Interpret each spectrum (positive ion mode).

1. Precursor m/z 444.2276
strong (>30%): 130.0649 [C9H8N+] 334.1540 [C20H20N3O2+] 376.1659 [C22H22N3O3+] 444.2298 [precursor]
medium (5-30%): 131.0682 198.1263 [C14H16N+] 284.1723 335.1563 377.1696 427.2824
weak (<5%): 97.1019 119.0818 128.0459 129.1008 143.0729 159.0893 170.0596 195.1182 251.1410 266.1599 267.1731 346.1583 [C26H20N+] 363.2629 388.1621 398.2348 409.2837 428.2864 429.2931
[M+H]+ of C27H29N3O3; probably Puberulin, C=CC(C)(C)C12CC3C(=O)NC(Cc4ccccc4)C(=O)N3C1N(C(C)=O)c1ccccc12 or a near isomer. Estimated probability 0.74. Retention 3.6 min.
Chance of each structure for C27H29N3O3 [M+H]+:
Puberulin, C=CC(C)(C)C12CC3C(=O)NC(Cc4ccccc4)C(=O)N3C1N(C(C)=O)c1ccccc12: 0.74
none of these: 0.26

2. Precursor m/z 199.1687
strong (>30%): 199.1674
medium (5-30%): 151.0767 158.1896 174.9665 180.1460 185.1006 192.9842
Ion formula probably C12H23O2+. Retention 4.0 min.

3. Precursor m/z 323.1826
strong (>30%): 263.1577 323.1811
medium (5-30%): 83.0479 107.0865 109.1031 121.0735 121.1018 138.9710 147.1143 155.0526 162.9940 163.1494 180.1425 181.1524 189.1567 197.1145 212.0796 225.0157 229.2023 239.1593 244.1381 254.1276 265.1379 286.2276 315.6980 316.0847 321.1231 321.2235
Ion formula probably C16H28NaO5+. A better scan would help confirm this. Some main peaks are unassigned, so the spectrum may be mixed. Retention 3.5 min.

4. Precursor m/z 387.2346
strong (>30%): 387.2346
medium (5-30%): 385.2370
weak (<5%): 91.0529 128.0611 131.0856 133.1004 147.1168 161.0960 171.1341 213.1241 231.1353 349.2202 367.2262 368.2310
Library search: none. No formula scored well. Low-mass fragments fit 147.1168 C11H15+, 131.0856 C10H11+. Retention 3.3 min.

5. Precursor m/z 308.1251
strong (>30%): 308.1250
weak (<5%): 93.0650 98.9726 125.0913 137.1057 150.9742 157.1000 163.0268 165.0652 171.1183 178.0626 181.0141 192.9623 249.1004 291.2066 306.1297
Ion formula probably C17H19NNaO3+. Another ion of the same compound would help confirm this. Retention 3.7 min.

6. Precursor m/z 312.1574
strong (>30%): 112.0755 [C6H10NO+] 141.0693 [C11H9+] 169.0644 [C12H9O+] 227.0690 [C14H11O3+] 312.1570
medium (5-30%): 81.0712 84.0801 [C5H10N+] 86.0948 103.0547 [C8H7+] 115.0532 [C9H7+] 131.0480 [C9H7O+] 139.0948 142.0722 161.0571 164.1091 197.0566 199.0708 228.0719
weak (<5%): 113.0747 122.0951 140.1057 151.0932 152.1153 185.0619 229.0767 293.2154 294.2070 310.1546
[M+H]+ of C19H21NO3; best candidate, uncertain: Piperettine, O=C(C=CC=CC=Cc1ccc2c(c1)OCO2)N1CCCCC1. Estimated probability 0.68. Retention 4.1 min.
Chance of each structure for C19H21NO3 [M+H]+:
Piperettine, O=C(C=CC=CC=Cc1ccc2c(c1)OCO2)N1CCCCC1: 0.68
none of these: 0.32

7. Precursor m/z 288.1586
strong (>30%): 288.1583 [precursor]
medium (5-30%): 86.0966 [C5H12N+] 112.0753 [C6H10NO+] 115.0537 [C9H7+] 131.0482 [C9H7O+] 135.0436 [C8H7O2+] 161.0586 [C10H9O2+] 201.0539 [C12H9O3+] 286.1431
weak (<5%): 84.0806 [C5H10N+] 87.1004 103.0544 [C8H7+] 107.0861 [C8H11+] 116.0588 132.0500 136.0449 143.0477 151.0983 159.0428 [C10H7O2+] 162.0679 171.0429 [C11H7O2+] 172.0487 202.0560 226.2168
Likely formula C17H21NO3 ([M+H]+, ion C17H22NO3+). Estimated probability 0.99. Retention 3.7 min.
Chance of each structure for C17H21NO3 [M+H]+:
5-(1,3-benzodioxol-5-yl)-1-piperidin-1-ylpent-4-en-1-one, O=C(CCC=Cc1ccc2c(c1)OCO2)N1CCCCC1 (in silico): 0.15
none of these: 0.85

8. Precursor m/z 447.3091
strong (>30%): 429.2988 [C27H41O4+]
medium (5-30%): 145.1020 157.1013 [C12H13+] 174.1045 286.1921 [C19H26O2+•] 393.2824 411.2890 [C27H39O3+] 430.3027
weak (<5%): 81.0689 [C6H9+] 95.0834 119.0874 127.1091 133.1002 [C10H13+] 155.0862 159.0789 161.0917 169.0984 213.1261 231.1735 251.1814 257.1886 351.2303 395.2994 399.2935 412.2834 427.2777 431.3014 445.2308
Likely formula C27H42O5 ([M+H]+, ion C27H43O5+). Estimated probability 0.88. Retention 3.5 min.
Chance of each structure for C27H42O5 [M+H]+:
CC1CCC2(OC1)OC1CC3C4CCC5CC(O)CCC5(C)C4C(=O)C(O)C3(C)C1C2C: 0.10
CC(CCC(=O)O)C1CCC2(C)C3C(=O)CC4C(C)(C)C(O)CCC4(C)C3C(=O)CC12C: 0.09
none of these: 0.81

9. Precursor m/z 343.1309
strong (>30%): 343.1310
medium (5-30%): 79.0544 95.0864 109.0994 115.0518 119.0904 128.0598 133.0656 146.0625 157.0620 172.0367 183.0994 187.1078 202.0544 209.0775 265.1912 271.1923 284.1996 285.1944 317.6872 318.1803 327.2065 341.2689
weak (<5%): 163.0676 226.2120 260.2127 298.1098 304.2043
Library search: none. No formula scored well. Neutral losses: CH3NO to 298.1098, C6H12O6 to 163.0676. Low-mass fragments fit 79.0544 C6H7+. Retention 3.5 min.

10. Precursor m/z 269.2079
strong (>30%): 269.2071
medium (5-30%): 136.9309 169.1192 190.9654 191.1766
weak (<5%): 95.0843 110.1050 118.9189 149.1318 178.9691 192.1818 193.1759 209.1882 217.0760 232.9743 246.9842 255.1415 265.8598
Composition C14H30NaO3+; not identified further. Another ion of the same compound would help confirm this. Retention 4.3 min.

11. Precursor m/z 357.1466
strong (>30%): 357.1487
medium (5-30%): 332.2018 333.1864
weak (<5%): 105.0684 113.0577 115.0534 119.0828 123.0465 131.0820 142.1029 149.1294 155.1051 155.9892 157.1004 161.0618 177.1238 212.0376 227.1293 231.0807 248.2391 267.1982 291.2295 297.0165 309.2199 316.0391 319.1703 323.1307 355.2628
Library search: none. No formula scored well. Low-mass fragments fit 157.1004 C12H13+, 115.0534 C9H7+. Retention 3.5 min.

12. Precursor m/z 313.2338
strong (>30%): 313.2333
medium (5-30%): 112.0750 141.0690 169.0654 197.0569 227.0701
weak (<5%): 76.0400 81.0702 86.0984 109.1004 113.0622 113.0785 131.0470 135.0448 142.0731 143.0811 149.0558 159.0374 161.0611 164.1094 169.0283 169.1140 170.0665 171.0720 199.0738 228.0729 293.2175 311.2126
Composition C16H34NaO4+; not identified further. Another ion of the same compound would help confirm this. Retention 4.2 min.

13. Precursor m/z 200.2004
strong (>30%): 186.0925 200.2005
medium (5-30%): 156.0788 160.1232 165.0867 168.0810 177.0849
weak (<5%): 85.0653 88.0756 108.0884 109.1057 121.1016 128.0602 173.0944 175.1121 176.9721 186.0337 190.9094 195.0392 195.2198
Composition C12H26NO+; not identified further. Retention 4.2 min.

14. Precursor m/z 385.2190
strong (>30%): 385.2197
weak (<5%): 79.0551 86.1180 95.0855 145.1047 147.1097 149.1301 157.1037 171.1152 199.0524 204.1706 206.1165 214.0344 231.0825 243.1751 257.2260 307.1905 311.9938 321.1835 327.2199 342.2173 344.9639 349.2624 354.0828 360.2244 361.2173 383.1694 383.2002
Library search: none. No formula scored well. Low-mass fragments fit 95.0855 C7H11+. Retention 4.0 min.

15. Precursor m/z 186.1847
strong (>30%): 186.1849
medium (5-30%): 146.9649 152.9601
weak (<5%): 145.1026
Ion formula probably C11H24NO+. Retention 4.0 min.

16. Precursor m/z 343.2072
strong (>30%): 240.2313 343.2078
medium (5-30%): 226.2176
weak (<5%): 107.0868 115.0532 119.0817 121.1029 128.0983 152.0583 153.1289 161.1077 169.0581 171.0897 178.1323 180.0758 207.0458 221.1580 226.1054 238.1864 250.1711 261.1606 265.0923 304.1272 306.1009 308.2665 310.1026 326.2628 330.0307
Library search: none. No formula scored well. Low-mass fragments fit 119.0817 C4H11N2O2+, 115.0532 C9H7+. Retention 3.4 min.

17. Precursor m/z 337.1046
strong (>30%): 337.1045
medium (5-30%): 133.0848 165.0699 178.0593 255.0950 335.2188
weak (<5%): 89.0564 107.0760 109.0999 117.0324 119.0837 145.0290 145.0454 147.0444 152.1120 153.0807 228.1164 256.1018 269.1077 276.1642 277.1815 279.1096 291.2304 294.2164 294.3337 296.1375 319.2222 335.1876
Ion formula probably C18H18NaO5+. A better scan would help confirm this. Retention 4.1 min.

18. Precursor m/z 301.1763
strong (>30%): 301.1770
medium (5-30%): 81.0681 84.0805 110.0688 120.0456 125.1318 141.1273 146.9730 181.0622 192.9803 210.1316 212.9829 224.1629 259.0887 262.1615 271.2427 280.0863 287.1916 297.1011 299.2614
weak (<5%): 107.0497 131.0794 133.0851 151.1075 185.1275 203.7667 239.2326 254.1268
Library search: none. No formula scored well. Low-mass fragments fit 151.1075 C5H15N2O3+, 141.1273 C9H17O+, 125.1318 C9H17+, 84.0805 C5H10N+. Retention 4.2 min.

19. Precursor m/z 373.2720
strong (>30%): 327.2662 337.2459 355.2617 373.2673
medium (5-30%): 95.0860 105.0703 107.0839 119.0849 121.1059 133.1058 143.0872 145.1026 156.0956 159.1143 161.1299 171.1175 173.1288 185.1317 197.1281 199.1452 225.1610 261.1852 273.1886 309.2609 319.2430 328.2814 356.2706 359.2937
Ion formula probably C24H37O3+. Retention 3.5 min.

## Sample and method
Species: Homo sapiens
Instrument: maXis
This injection: material: feces (swab extract); extract: 90% ethanol-water
Data set: AMG Veg 500 09222016
Keywords: fecal, American Gut, plant eaters
